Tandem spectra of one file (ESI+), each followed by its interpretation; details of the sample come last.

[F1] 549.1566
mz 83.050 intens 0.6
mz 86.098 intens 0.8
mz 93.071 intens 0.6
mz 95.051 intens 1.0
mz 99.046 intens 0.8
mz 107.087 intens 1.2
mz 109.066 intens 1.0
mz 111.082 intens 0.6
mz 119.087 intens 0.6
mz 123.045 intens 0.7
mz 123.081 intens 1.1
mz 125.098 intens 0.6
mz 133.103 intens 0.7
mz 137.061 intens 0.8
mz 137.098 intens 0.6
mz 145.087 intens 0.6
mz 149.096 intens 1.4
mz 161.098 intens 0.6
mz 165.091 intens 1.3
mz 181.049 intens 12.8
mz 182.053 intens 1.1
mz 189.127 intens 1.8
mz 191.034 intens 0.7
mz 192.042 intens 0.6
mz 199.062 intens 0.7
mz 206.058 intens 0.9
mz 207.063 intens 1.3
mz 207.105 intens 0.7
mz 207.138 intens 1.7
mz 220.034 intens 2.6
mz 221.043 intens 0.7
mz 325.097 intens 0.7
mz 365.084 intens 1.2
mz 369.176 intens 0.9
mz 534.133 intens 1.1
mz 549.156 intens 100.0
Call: [M+Na]+ of C24H30O13; a weak lead is COc1cc(C(=O)OCC2OC(Oc3cc(OC)c(OC)c(OC)c3)C(O)C(O)C2O)cc(OC)c1O or something close to it. Likely class: Tannins. Estimated probability 0.52. Eluted at 2.9 min.
Assigned peaks: 549.156 C24H30NaO13+ precursor; 365.084 C15H18NaO9+; 221.043 C9H10NaO5+; 220.034 C9H9NaO5+•; 207.138 C13H19O2+; 207.063 C9H12NaO4+; 191.034 C10H7O4+; 189.127 C13H17O+; 181.049 C9H9O4+; 165.091 C10H13O2+; 149.096 C10H13O+; 123.081 C8H11O+
Possible structures for C24H30O13 [M+Na]+ (probability): COc1cc(C(=O)OCC2OC(Oc3cc(OC)c(OC)c(OC)c3)C(O)C(O)C2O)cc(OC)c1O, p=0.19; COc1cc(OC)c(OC2OC(COC(=O)c3cc(OC)c(O)c(OC)c3)C(O)C(O)C2O)c(OC)c1 (in silico), p=0.03; not listed, p=0.78

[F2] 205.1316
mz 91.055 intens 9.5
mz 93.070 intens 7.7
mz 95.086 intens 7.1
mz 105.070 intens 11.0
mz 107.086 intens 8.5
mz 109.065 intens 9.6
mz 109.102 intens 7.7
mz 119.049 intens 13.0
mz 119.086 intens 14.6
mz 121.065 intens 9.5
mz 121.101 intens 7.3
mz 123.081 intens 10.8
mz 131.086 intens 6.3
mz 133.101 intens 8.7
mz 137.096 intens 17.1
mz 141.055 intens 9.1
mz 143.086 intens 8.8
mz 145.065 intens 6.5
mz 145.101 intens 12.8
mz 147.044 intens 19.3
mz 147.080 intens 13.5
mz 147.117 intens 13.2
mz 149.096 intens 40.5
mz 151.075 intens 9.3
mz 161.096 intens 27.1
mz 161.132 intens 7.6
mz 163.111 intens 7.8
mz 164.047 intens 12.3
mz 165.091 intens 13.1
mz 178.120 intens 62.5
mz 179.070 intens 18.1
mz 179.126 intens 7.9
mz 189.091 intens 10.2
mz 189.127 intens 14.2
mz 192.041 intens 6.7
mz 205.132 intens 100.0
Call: Ion formula probably C10H18N2NaO+. Estimated probability 0.85. Eluted at 2.9 min.
Assigned peaks: 205.132 C10H18N2NaO+ precursor; 178.120 C9H17NNaO+ (HCN lost); 149.096 C10H13O+ (H5N2Na lost); 137.096 C9H13O+ (CH5N2Na lost); 133.101 C10H13+ (H5N2NaO lost); 131.086 C10H11+ (H7N2NaO lost); 123.081 C8H11O+ (C2H7N2Na lost); 121.101 C9H13+ (CH5N2NaO lost); 121.065 C8H9O+ (C2H9N2Na lost); 119.086 C9H11+ (CH7N2NaO lost); 109.102 C8H13+ (C2H5N2NaO lost); 109.065 C7H9O+ (C3H9N2Na lost); 107.086 C8H11+ (C2H7N2NaO lost); 105.070 C8H9+; 95.086 C7H11+; 93.070 C7H9+; 91.055 C7H7+

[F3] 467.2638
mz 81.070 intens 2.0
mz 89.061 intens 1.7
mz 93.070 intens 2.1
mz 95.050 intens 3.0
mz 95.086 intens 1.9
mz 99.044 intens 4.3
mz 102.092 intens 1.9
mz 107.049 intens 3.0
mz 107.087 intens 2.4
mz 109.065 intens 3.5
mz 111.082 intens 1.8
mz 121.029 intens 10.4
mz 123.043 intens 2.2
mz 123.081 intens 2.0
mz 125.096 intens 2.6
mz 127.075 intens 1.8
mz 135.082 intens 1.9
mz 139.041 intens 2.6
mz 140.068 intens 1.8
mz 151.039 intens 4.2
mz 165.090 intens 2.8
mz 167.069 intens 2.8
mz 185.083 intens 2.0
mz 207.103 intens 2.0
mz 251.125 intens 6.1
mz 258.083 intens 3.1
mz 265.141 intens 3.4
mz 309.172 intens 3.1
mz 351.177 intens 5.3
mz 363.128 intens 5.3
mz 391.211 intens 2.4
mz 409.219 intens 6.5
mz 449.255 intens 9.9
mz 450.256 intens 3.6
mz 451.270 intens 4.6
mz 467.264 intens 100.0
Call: Likely formula C23H40O8 ([M+Na]+, ion C23H40NaO8+). A better scan would help confirm this. Estimated probability 0.84. Eluted at 3.0 min.
Assigned peaks: 467.264 C23H40NaO8+ precursor; 409.219 C20H34NaO7+ (C3H6O lost); 351.177 C17H28NaO6+; 265.141 C13H22NaO4+; 251.125 C12H20NaO4+; 207.103 C12H15O3+; 167.069 C9H11O3+; 151.039 C8H7O3+; 127.075 C7H11O2+; 125.096 C8H13O+; 123.081 C8H11O+; 123.043 C7H7O2+; 121.029 C7H5O2+; 109.065 C7H9O+; 107.049 C7H7O+; 99.044 C5H7O2+; 95.086 C7H11+; 95.050 C6H7O+; 93.070 C7H9+; 81.070 C6H9+

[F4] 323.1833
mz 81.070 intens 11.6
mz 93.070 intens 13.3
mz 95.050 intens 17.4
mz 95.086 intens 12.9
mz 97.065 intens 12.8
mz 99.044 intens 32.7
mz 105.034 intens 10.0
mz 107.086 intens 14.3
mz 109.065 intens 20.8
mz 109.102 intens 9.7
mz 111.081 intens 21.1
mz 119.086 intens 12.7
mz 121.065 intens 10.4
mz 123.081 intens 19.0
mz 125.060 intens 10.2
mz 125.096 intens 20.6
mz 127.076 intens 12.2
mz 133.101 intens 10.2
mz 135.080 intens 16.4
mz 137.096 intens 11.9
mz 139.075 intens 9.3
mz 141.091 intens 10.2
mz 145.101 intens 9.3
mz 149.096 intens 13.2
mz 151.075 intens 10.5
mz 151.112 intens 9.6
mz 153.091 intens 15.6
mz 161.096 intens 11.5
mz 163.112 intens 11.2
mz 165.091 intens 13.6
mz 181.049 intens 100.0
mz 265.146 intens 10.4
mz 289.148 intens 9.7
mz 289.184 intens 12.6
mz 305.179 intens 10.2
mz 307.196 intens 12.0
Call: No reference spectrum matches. Formula: undetermined. Small ions: 149.096 C10H13O+, 145.101 C11H13+, 135.080 C9H11O+, 133.101 C10H13+, 127.076 C7H11O2+, 125.096 C8H13O+, 125.060 C7H9O2+, 123.081 C8H11O+, 121.065 C8H9O+, 119.086 C9H11+, 111.081 C7H11O+, 109.102 C8H13+, 109.065 C7H9O+, 107.086 C8H11+, 99.044 C5H7O2+, 97.065 C6H9O+, 95.086 C7H11+, 95.050 C6H7O+, 93.070 C7H9+, 81.070 C6H9+. Eluted at 3.0 min.

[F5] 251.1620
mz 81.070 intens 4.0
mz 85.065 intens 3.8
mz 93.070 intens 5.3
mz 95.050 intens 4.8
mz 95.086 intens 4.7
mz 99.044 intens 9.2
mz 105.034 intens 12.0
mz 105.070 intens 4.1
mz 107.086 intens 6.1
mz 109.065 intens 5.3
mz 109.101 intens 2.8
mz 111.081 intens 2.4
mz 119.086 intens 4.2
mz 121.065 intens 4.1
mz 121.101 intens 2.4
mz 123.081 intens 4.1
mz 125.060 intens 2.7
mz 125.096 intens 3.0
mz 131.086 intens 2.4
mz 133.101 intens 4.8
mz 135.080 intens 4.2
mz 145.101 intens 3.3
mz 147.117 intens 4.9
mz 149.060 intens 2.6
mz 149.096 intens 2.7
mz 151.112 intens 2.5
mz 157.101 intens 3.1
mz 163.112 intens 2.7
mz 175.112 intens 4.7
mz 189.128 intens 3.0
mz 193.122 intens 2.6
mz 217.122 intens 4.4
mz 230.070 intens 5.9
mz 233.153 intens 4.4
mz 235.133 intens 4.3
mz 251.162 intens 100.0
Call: Ion formula probably C13H24NaO3+. Estimated probability 0.58. Eluted at 3.0 min.
Assigned peaks: 251.162 C13H24NaO3+ precursor; 163.112 C11H15O+ (C2H9NaO2 lost); 151.112 C10H15O+; 149.096 C10H13O+; 147.117 C11H15+; 145.101 C11H13+; 135.080 C9H11O+; 133.101 C10H13+; 131.086 C10H11+; 125.096 C8H13O+; 125.060 C7H9O2+; 123.081 C8H11O+; 121.101 C9H13+; 121.065 C8H9O+; 119.086 C9H11+; 111.081 C7H11O+; 109.101 C8H13+; 109.065 C7H9O+; 107.086 C8H11+; 105.070 C8H9+; 99.044 C5H7O2+; 95.086 C7H11+; 95.050 C6H7O+; 93.070 C7H9+; 85.065 C5H9O+; 81.070 C6H9+

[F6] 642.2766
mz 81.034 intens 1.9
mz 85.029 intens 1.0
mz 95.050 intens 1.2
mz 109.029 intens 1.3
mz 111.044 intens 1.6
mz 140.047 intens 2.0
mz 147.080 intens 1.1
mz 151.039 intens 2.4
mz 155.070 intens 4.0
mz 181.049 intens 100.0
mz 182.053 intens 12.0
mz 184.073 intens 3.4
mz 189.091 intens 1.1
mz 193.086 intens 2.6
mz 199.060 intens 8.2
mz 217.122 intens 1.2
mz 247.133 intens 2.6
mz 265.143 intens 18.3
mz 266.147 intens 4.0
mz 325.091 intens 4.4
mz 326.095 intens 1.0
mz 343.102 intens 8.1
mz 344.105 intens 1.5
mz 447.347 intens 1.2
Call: [M+NH4]+ of C30H40O14; a weak lead is COc1cc(C(=O)OCC2OC(OC3CC4(C)COC(C)(C3)C4(O)C=CC(C)=CC(=O)O)C(O)C(O)C2O)cc(OC)c1O or something close to it. Estimated probability 0.57. Eluted at 3.0 min.
Assigned peaks: 343.102 C15H19O9+; 325.091 C15H17O8+; 265.143 C15H21O4+; 199.060 C9H11O5+; 181.049 C9H9O4+; 155.070 C8H11O3+
Possible structures for C30H40O14 [M+NH4]+ (probability): COc1cc(C(=O)OCC2OC(OC3CC4(C)COC(C)(C3)C4(O)C=CC(C)=CC(=O)O)C(O)C(O)C2O)cc(OC)c1O, p=0.57; not listed, p=0.43

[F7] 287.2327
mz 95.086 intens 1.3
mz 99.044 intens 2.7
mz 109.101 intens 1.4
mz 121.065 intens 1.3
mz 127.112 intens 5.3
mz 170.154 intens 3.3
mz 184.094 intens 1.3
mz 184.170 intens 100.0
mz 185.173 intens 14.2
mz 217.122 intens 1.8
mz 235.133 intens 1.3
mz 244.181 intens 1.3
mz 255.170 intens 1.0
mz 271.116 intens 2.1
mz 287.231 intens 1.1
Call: [M+H]+ of C15H30N2O3, probably carboxymethyl-dimethyl-[3-(octanoylamino)propyl]azanium, CCCCCCCC(=O)NCCC[N+](C)(C)CC(=O)[O-]. Estimated probability 0.81. Eluted at 3.0 min.
Assigned peaks: 287.231 C15H31N2O3+ precursor; 184.170 C11H22NO+ (*CCCNC(=O)CCCCCCC); 127.112 C8H15O+ (*C(=O)CCCCCCC)
Possible structures for C15H30N2O3 [M+H]+ (probability): carboxymethyl-dimethyl-[3-(octanoylamino)propyl]azanium, CCCCCCCC(=O)NCCC[N+](C)(C)CC(=O)[O-], p=0.81; not listed, p=0.19

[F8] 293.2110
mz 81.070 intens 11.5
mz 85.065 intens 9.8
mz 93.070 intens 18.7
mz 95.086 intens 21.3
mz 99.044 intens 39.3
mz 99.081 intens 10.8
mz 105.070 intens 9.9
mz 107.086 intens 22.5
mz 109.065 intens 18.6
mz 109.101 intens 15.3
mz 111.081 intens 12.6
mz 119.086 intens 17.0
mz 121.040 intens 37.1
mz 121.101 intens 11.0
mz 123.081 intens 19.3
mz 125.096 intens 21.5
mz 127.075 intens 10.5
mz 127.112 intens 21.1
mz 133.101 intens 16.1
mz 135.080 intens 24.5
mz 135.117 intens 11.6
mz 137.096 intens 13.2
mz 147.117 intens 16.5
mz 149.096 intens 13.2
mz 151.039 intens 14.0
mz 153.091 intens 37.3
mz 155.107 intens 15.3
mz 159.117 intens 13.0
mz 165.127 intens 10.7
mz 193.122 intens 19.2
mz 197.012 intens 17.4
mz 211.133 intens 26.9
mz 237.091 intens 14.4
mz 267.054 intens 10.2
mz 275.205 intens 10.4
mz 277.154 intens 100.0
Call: Likely formula C18H28O3 ([M+H]+, ion C18H29O3+). Estimated probability 0.90. Eluted at 3.0 min.
Assigned peaks: 211.133 C12H19O3+ (C6H10 lost); 193.122 C12H17O2+; 165.127 C11H17O+; 159.117 C12H15+; 155.107 C9H15O2+; 153.091 C9H13O2+; 151.039 C8H7O3+; 149.096 C10H13O+; 147.117 C11H15+; 137.096 C9H13O+; 135.117 C10H15+; 135.080 C9H11O+; 133.101 C10H13+; 127.112 C8H15O+; 127.075 C7H11O2+; 125.096 C8H13O+; 123.081 C8H11O+; 121.101 C9H13+; 119.086 C9H11+; 111.081 C7H11O+; 109.101 C8H13+; 109.065 C7H9O+; 107.086 C8H11+; 105.070 C8H9+; 99.081 C6H11O+; 99.044 C5H7O2+; 95.086 C7H11+; 93.070 C7H9+; 85.065 C5H9O+; 81.070 C6H9+

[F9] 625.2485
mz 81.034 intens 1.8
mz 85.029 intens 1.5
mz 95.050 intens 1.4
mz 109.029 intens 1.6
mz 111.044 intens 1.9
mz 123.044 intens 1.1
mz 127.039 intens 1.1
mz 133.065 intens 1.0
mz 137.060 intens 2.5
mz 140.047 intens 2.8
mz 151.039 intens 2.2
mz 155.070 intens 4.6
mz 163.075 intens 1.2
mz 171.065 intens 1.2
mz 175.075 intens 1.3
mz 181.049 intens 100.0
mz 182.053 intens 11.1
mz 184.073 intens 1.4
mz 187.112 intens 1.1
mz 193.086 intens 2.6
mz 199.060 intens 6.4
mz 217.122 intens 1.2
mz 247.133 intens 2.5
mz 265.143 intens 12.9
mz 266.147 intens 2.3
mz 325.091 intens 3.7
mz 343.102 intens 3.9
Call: [M+H]+ of C30H40O14; a weak lead is COc1cc(C(=O)OCC2OC(OC3CC4(C)COC(C)(C3)C4(O)C=CC(C)=CC(=O)O)C(O)C(O)C2O)cc(OC)c1O or something close to it. Estimated probability 0.64. Eluted at 3.0 min.
Assigned peaks: 265.143 C15H21O4+; 199.060 C9H11O5+; 181.049 C9H9O4+; 155.070 C8H11O3+
Possible structures for C30H40O14 [M+H]+ (probability): COc1cc(C(=O)OCC2OC(OC3CC4(C)COC(C)(C3)C4(O)C=CC(C)=CC(=O)O)C(O)C(O)C2O)cc(OC)c1O, p=0.64; not listed, p=0.36

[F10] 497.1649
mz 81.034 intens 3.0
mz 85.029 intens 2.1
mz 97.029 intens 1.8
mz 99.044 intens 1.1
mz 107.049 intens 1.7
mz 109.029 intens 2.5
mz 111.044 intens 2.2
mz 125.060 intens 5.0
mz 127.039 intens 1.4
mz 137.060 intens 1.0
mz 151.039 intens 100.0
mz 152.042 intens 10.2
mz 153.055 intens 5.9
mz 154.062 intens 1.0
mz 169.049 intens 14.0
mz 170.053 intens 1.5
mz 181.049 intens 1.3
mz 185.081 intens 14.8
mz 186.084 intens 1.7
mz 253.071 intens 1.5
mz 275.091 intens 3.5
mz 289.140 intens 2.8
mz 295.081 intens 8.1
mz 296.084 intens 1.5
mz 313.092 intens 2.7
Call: [M+H]+ of C23H28O12; a weak lead is COc1cc(C(=O)OCC2OC(Oc3cc(OC)c(OC)c(OC)c3)C(O)C(O)C2O)ccc1O or something close to it. Estimated probability 0.53. Eluted at 3.0 min.
Assigned peaks: 295.081 C14H15O7+; 185.081 C9H13O4+; 169.049 C8H9O4+; 153.055 C8H9O3+; 151.039 C8H7O3+; 125.060 C7H9O2+
Possible structures for C23H28O12 [M+H]+ (probability): COc1cc(C(=O)OCC2OC(Oc3cc(OC)c(OC)c(OC)c3)C(O)C(O)C2O)ccc1O, p=0.53; not listed, p=0.47

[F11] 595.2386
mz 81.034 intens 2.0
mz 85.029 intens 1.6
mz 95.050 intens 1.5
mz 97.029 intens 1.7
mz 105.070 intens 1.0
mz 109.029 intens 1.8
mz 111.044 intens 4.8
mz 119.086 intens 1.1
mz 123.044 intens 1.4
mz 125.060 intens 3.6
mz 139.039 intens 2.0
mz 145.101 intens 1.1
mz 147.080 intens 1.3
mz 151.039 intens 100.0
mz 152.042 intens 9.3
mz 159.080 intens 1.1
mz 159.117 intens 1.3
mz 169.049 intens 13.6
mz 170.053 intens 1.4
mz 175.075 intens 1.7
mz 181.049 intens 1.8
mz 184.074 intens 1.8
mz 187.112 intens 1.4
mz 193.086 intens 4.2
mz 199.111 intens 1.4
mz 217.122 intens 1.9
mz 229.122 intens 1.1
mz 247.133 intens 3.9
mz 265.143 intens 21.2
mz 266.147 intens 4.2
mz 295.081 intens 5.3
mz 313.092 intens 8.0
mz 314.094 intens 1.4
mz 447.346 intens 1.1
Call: Ion formula probably C29H39O13+. Estimated probability 0.81. Eluted at 3.0 min.
Assigned peaks: 313.092 C14H17O8+; 295.081 C14H15O7+; 265.143 C15H21O4+; 193.086 C11H13O3+; 169.049 C8H9O4+; 151.039 C8H7O3+; 111.044 C6H7O2+

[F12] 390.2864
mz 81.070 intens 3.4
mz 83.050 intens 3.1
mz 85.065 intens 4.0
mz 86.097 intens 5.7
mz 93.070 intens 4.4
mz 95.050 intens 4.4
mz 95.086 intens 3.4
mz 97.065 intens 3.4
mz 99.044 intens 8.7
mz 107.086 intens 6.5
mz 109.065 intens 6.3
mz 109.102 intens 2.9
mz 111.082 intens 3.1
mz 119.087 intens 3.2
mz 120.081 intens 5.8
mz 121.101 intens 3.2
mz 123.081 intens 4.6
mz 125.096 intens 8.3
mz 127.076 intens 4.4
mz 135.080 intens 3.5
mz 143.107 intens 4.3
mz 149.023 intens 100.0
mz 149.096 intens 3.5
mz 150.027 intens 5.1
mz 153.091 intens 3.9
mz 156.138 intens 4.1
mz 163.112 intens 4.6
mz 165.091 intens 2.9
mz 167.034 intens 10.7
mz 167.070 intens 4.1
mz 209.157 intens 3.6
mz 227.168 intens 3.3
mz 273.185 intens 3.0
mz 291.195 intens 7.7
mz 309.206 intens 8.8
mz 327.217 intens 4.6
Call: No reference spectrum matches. Formula: undetermined. Small ions: 125.096 C8H13O+, 120.081 C8H10N+, 109.065 C7H9O+, 107.086 C8H11+, 99.044 C5H7O2+, 86.097 C5H12N+. Eluted at 3.0 min.

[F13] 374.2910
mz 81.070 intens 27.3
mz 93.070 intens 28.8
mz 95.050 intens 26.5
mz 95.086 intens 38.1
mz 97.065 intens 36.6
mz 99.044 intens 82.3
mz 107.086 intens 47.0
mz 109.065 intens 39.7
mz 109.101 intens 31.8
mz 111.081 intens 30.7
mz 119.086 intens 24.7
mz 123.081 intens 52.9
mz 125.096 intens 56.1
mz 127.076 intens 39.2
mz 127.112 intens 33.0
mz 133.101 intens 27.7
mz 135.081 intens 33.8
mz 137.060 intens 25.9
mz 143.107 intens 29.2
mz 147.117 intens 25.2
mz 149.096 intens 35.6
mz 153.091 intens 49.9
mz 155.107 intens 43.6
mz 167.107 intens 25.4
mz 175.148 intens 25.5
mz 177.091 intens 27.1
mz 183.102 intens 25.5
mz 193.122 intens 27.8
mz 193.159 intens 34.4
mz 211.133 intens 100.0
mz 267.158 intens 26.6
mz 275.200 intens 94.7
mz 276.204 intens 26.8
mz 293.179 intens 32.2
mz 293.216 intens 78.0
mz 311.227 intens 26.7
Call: Ion formula probably C20H40NO5+. This spectrum alone may not be enough to confirm it. Estimated probability 0.58. Eluted at 3.0 min.
Assigned peaks: 275.200 C18H27O2+ (C2H13NO3 lost); 193.159 C13H21O+; 193.122 C12H17O2+; 183.102 C10H15O3+; 177.091 C11H13O2+; 175.148 C13H19+; 167.107 C10H15O2+; 155.107 C9H15O2+; 153.091 C9H13O2+; 149.096 C10H13O+; 147.117 C11H15+; 143.107 C8H15O2+; 137.060 C8H9O2+; 135.081 C9H11O+; 133.101 C10H13+; 127.112 C8H15O+; 127.076 C7H11O2+; 125.096 C8H13O+; 123.081 C8H11O+; 119.086 C9H11+; 111.081 C7H11O+; 109.101 C8H13+; 109.065 C7H9O+; 107.086 C8H11+; 99.044 C5H7O2+; 97.065 C6H9O+; 95.086 C7H11+; 95.050 C6H7O+; 93.070 C7H9+; 81.070 C6H9+

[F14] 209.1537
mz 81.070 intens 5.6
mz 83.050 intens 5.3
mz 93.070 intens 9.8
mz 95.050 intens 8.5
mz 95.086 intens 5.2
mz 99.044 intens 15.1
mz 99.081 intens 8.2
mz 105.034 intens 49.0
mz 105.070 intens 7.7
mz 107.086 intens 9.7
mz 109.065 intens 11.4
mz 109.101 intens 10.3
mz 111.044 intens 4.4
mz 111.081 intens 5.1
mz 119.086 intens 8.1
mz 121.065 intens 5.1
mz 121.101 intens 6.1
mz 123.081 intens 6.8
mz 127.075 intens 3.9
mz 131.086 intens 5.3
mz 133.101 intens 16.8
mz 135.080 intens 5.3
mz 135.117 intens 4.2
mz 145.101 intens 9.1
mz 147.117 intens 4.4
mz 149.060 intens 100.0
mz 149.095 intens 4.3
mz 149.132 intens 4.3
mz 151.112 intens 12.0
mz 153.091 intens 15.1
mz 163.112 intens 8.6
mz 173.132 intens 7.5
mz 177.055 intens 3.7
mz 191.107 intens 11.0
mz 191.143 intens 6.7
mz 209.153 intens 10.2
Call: The ion is C13H21O2+. Possibly formed in the source. Estimated probability 0.99. Eluted at 3.0 min.
Assigned peaks: 209.153 C13H21O2+ precursor; 191.143 C13H19O+ (H2O lost); 173.132 C13H17+ (2 H2O lost); 163.112 C11H15O+ (C2H6O lost); 153.091 C9H13O2+ (C4H8 lost); 151.112 C10H15O+ (C3H6O lost); 149.132 C11H17+ (C2H4O2 lost); 149.095 C10H13O+ (C3H8O lost); 147.117 C11H15+ (C2H6O2 lost); 145.101 C11H13+ (C2H8O2 lost); 135.117 C10H15+ (C3H6O2 lost); 135.080 C9H11O+ (C4H10O lost); 133.101 C10H13+ (C3H8O2 lost); 131.086 C10H11+ (C3H10O2 lost); 123.081 C8H11O+ (C5H10O lost); 121.101 C9H13+ (C4H8O2 lost); 121.065 C8H9O+ (C5H12O lost); 119.086 C9H11+ (C4H10O2 lost); 111.081 C7H11O+ (C6H10O lost); 111.044 C6H7O2+ (C7H14 lost); 109.101 C8H13+; 109.065 C7H9O+; 107.086 C8H11+; 105.070 C8H9+; 105.034 C7H5O+; 99.081 C6H11O+; 99.044 C5H7O2+; 95.086 C7H11+; 95.050 C6H7O+; 93.070 C7H9+; 83.050 C5H7O+; 81.070 C6H9+

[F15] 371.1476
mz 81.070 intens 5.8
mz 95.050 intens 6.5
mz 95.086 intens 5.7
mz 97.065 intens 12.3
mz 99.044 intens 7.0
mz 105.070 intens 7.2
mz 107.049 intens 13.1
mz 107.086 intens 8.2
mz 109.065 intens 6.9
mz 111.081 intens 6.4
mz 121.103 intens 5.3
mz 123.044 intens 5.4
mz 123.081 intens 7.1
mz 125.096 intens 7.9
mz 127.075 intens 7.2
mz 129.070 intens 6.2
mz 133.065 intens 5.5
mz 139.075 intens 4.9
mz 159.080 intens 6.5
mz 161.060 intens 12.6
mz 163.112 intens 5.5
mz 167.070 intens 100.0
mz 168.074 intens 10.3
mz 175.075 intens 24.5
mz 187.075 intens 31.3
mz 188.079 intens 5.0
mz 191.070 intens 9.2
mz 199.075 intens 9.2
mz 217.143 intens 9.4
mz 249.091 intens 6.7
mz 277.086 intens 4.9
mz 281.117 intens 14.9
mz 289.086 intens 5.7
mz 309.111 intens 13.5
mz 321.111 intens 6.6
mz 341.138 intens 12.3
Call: Ion formula probably C21H23O6+. Estimated probability 0.88. Eluted at 3.1 min.
Assigned peaks: 341.138 C20H21O5+ (CH2O lost); 321.111 C20H17O4+ (CH6O2 lost); 309.111 C19H17O4+ (C2H6O2 lost); 289.086 C19H13O3+ (C2H10O3 lost); 281.117 C18H17O3+ (C3H6O3 lost); 277.086 C18H13O3+ (C3H10O3 lost); 249.091 C17H13O2+; 199.075 C13H11O2+; 191.070 C11H11O3+; 187.075 C12H11O2+; 175.075 C11H11O2+; 167.070 C9H11O3+; 163.112 C11H15O+; 161.060 C10H9O2+; 159.080 C11H11O+; 139.075 C8H11O2+; 133.065 C9H9O+; 129.070 C10H9+; 127.075 C7H11O2+; 125.096 C8H13O+; 123.081 C8H11O+; 123.044 C7H7O2+; 111.081 C7H11O+; 109.065 C7H9O+; 107.086 C8H11+; 107.049 C7H7O+; 105.070 C8H9+; 99.044 C5H7O2+; 97.065 C6H9O+; 95.086 C7H11+; 95.050 C6H7O+; 81.070 C6H9+
Possible structures for C21H24O7 [M+H-H2O]+ (probability): Simulanol, COc1cc(C2Oc3c(OC)cc(C=CCO)cc3C2CO)cc(OC)c1O, p=0.20; not listed, p=0.80

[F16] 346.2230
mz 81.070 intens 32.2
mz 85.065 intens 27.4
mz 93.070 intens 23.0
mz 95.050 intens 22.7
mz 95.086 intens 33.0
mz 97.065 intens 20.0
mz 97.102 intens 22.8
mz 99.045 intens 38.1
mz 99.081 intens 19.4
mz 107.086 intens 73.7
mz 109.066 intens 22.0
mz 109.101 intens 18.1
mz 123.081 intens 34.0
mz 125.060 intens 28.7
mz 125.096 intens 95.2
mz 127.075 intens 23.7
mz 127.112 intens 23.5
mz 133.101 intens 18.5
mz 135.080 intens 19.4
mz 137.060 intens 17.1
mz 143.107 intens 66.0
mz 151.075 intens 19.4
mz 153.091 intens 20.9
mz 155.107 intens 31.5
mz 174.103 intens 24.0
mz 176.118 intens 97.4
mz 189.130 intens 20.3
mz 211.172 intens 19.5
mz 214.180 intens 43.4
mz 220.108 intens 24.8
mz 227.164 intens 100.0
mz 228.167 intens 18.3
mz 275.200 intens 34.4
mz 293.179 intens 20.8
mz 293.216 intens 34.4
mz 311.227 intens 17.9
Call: Ion formula probably C17H32NO6+. Estimated probability 0.74. Eluted at 3.1 min.
Assigned peaks: 227.164 C13H23O3+; 214.180 C12H24NO2+; 155.107 C9H15O2+; 153.091 C9H13O2+; 151.075 C9H11O2+; 143.107 C8H15O2+; 137.060 C8H9O2+; 135.080 C9H11O+; 133.101 C10H13+; 127.112 C8H15O+; 127.075 C7H11O2+; 125.096 C8H13O+; 125.060 C7H9O2+; 123.081 C8H11O+; 109.101 C8H13+; 107.086 C8H11+; 99.081 C6H11O+; 99.045 C5H7O2+; 97.102 C7H13+; 97.065 C6H9O+; 95.086 C7H11+; 95.050 C6H7O+; 93.070 C7H9+; 85.065 C5H9O+; 81.070 C6H9+

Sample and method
Listed for the study as a whole: Homo sapiens, environmental samples
Mass spectrometer: Orbitrap (Q-Exactive)
Study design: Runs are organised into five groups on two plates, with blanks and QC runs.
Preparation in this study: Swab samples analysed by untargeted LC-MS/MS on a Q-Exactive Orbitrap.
Material: swab
